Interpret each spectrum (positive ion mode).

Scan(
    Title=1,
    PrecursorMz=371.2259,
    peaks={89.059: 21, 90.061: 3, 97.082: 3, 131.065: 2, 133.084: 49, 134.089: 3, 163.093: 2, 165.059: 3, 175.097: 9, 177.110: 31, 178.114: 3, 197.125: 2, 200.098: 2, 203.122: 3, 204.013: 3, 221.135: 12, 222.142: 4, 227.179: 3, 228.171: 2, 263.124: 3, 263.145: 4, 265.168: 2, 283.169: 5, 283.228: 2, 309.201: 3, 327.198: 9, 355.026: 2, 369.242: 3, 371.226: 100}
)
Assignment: Best ion formula, uncertain: C16H35O9+. This scan alone may not settle the call. Retention time: 2.5 min.
Peak formulas, by exact mass: m/z 89.059 C4H9O2+; m/z 133.084 C6H13O3+; m/z 175.097 C8H15O4+; m/z 177.110 C8H17O4+; m/z 327.198 C14H31O8+ (loss of C2H4O); m/z 371.226 C16H35O9+ (precursor)

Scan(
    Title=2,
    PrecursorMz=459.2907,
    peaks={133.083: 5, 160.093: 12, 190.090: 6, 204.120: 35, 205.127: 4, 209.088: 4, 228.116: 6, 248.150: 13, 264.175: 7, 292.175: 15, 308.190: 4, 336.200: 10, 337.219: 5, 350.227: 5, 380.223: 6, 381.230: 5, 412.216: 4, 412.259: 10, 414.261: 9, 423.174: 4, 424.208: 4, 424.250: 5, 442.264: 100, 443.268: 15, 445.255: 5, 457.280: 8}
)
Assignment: Best ion formula, uncertain: C19H43N2O10+. Another ion of the same compound would help confirm this. Retention time: 2.5 min.
Peak formulas, by exact mass: m/z 248.150 C11H22NO5+; m/z 337.219 C16H33O7+; m/z 424.250 C19H38NO9+ (loss of H2O + NH3); m/z 442.264 C19H40NO10+ (loss of NH3)

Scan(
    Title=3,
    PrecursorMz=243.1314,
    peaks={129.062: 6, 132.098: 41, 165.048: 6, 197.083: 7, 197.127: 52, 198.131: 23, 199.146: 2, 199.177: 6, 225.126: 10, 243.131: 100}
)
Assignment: Ion formula C11H19N2O4+; adduct and structure open. This scan alone may not settle the call. Retention time: 2.4 min.

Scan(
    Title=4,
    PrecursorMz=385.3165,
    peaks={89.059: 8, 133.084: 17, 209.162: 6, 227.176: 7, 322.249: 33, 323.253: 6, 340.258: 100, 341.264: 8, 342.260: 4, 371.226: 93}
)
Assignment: Losses from the precursor: C2H7N to 340.258. Small ions: 89.059 C4H9O2+. Retention time: 2.5 min.

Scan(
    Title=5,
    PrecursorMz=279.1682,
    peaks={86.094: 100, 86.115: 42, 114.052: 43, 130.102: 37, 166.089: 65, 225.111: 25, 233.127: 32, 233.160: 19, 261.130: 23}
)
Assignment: Ion C15H23N2O3+, likely [M+H]+ of C15H22N2O3; structure open. Retention time: 2.6 min.

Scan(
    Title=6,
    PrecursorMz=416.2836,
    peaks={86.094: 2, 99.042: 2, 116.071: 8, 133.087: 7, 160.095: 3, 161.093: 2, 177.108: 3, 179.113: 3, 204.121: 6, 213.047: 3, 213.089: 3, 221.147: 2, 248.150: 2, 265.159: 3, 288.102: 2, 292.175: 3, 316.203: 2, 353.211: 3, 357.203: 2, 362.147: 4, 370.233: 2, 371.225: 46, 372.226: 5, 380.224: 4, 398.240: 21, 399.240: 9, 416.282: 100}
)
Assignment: Losses from the precursor: C2H7N to 371.225. Small ions: 116.071 C5H10NO2+, 86.094 C5H12N+. Retention time: 2.4 min.

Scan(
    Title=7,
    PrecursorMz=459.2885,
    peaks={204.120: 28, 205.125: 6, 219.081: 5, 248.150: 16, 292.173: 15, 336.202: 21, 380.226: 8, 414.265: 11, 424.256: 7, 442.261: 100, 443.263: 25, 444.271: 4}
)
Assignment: Best ion formula, uncertain: C19H43N2O10+. Another ion of the same compound would help confirm this. Retention time: 2.5 min.
Peak formulas, by exact mass: m/z 204.120 C9H18NO4+; m/z 219.081 C16H11O+; m/z 248.150 C11H22NO5+; m/z 380.226 C17H34NO8+ (loss of C2H9NO2); m/z 414.265 C18H40NO9+ (loss of CH3NO); m/z 424.256 C19H38NO9+ (loss of H2O + NH3); m/z 442.261 C19H40NO10+ (loss of NH3)

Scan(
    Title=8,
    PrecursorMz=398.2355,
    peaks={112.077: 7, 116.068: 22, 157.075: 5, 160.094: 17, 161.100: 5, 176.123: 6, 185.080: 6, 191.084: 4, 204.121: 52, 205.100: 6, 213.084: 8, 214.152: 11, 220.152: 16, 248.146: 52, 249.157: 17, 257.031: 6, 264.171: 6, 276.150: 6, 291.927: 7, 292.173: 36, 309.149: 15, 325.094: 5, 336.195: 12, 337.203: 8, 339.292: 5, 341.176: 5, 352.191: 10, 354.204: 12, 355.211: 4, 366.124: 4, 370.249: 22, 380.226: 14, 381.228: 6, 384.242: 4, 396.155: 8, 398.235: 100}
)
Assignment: Ion formula C17H36NO9+; adduct and structure open. This scan alone may not settle the call. Retention time: 2.4 min.

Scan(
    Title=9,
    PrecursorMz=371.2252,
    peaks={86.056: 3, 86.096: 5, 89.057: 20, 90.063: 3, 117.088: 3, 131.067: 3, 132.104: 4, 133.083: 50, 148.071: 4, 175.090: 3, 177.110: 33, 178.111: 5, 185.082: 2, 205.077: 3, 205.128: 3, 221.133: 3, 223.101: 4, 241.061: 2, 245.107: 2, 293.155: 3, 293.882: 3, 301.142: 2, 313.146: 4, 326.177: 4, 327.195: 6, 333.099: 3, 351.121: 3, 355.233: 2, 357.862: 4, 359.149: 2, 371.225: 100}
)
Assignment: Best ion formula, uncertain: C16H35O9+. This scan alone may not settle the call. Retention time: 2.4 min.

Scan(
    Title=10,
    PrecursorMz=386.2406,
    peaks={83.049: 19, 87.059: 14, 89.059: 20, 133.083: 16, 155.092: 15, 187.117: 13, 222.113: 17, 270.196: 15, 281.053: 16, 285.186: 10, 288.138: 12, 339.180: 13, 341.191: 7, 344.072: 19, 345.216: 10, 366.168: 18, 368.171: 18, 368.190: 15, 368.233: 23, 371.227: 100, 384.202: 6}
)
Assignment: Best ion formula, uncertain: C20H33N3NaO3+. This scan alone may not settle the call. Retention time: 2.4 min.

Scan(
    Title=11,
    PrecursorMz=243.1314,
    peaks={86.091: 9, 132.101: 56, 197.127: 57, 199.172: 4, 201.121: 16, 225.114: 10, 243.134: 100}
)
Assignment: Tentatively Pyroglutamylleucine, CC(C)CC(NC(=O)C1CCC(=O)N1)C(=O)O or a related isomer (C11H18N2O4, [M+H]+). Class: Carboxylic acids and derivatives. Retention time: 2.4 min.
Structure candidates for C11H18N2O4 [M+H]+, most likely first: Pyroglutamylleucine, CC(C)CC(NC(=O)C1CCC(=O)N1)C(=O)O 43%; PyroglutamylIsoleucine, CCC(C)C(NC(=O)C1CCC(=O)N1)C(=O)O 9%; other 48%
Peak formulas, by exact mass: m/z 132.101 C6H14NO2+; m/z 197.127 C10H17N2O2+ (loss of CH2O2); m/z 201.121 C9H17N2O3+ (loss of C2H2O); m/z 243.134 C11H19N2O4+ (precursor)

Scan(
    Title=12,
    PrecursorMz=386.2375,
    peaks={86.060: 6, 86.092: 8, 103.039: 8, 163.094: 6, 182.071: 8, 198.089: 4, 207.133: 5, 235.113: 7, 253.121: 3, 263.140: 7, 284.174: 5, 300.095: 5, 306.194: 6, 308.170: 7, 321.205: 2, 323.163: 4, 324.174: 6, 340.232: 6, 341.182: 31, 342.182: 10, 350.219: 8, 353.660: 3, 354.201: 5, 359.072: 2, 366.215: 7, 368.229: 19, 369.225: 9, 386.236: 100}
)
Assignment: Best ion formula, uncertain: C20H33N3NaO3+. This scan alone may not settle the call. Retention time: 2.4 min.
Peak formulas, by exact mass: m/z 86.060 C4H8NO+; m/z 103.039 C4H7O3+; m/z 182.071 C11H8N3+; m/z 253.121 C15H18NaO2+; m/z 340.232 C19H31N3NaO+ (loss of CH2O2); m/z 341.182 C18H26N2NaO3+ (loss of C2H7N); m/z 342.182 C17H25N3NaO3+ (loss of C3H8); m/z 368.229 C20H31N3NaO2+ (loss of H2O)

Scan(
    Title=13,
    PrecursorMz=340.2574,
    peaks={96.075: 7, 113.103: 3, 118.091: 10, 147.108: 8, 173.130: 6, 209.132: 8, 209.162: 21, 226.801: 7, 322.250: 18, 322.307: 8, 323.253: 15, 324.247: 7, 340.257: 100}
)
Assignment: Ion C18H34N3O3+, likely [M+H]+ of C18H33N3O3; structure open. This scan alone may not settle the call. Retention time: 2.5 min.
Structure candidates for C18H33N3O3 [M+H]+, most likely first: O=C1CCCCCNC(=O)CCCCCNC(=O)CCCCCN1 35%; 1-[4,6-bis(1-hydroxypentyl)-1,3,5-triazin-2-yl]pentan-1-ol, CCCCC(O)c1nc(C(O)CCCC)nc(C(O)CCCC)n1 3%; other 62%
Peak formulas, by exact mass: m/z 173.130 C13H17+; m/z 209.162 C12H21N2O+; m/z 322.250 C18H32N3O2+ (loss of H2O); m/z 340.257 C18H34N3O3+ (precursor)

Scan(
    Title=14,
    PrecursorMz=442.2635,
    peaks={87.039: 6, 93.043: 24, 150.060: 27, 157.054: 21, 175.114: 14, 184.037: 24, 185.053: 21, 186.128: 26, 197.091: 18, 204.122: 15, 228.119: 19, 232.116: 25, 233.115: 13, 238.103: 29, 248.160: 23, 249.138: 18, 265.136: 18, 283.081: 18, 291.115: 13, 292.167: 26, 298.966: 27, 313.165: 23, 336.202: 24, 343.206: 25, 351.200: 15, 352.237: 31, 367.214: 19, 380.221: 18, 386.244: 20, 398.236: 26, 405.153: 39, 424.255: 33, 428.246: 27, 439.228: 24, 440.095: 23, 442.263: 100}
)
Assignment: Ion C19H40NO10+, likely [M+H]+ of C19H39NO10; structure open. This scan alone may not settle the call. Retention time: 2.5 min.
Structure candidates for C19H39NO10 [M+H]+, most likely first: O=CN(CCOCCOCCOCCO)CCOCCOCCOCCOCCO (in silico) 13%; other 87%
Peak formulas, by exact mass: m/z 186.128 C13H16N+; m/z 204.122 C9H18NO4+; m/z 232.116 C10H18NO5+; m/z 233.115 C14H17O3+; m/z 313.165 C16H25O6+; m/z 336.202 C15H30NO7+; m/z 351.200 C16H31O8+ (loss of C3H9NO2); m/z 398.236 C17H36NO9+ (loss of C2H4O); m/z 424.255 C19H38NO9+ (loss of H2O); m/z 428.246 C18H38NO10+ (loss of CH2); m/z 442.263 C19H40NO10+ (precursor)

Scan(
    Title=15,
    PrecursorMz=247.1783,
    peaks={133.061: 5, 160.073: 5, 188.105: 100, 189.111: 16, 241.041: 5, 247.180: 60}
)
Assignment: Tentatively C[N+](C)(C)CCCNC(=O)C=Cc1ccccc1 (C15H23N2O, [M]+). This scan alone may not settle the call. Retention time: 2.5 min.
Structure candidates for C15H23N2O [M]+, most likely first: C[N+](C)(C)CCCNC(=O)C=Cc1ccccc1 56%; other 44%
Peak formulas, by exact mass: m/z 188.105 C12H14NO+ (loss of C3H9N); m/z 247.180 C15H23N2O+ (precursor)

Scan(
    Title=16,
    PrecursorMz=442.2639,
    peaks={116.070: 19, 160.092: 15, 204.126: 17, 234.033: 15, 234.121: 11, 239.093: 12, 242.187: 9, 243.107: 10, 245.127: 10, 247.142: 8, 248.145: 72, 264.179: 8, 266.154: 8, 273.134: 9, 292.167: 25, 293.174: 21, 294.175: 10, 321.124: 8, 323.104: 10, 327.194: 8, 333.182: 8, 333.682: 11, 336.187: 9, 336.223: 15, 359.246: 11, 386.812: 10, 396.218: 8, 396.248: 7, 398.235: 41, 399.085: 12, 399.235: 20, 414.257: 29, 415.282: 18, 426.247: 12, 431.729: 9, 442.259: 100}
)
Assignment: Best ion formula, uncertain: C19H40NO10+. This scan alone may not settle the call. Retention time: 2.5 min.

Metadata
Species: Homo sapiens
Acquired on: maXis
Preparation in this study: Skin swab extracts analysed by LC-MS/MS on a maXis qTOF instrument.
Material: skin swab extract
Dataset: skin swabs
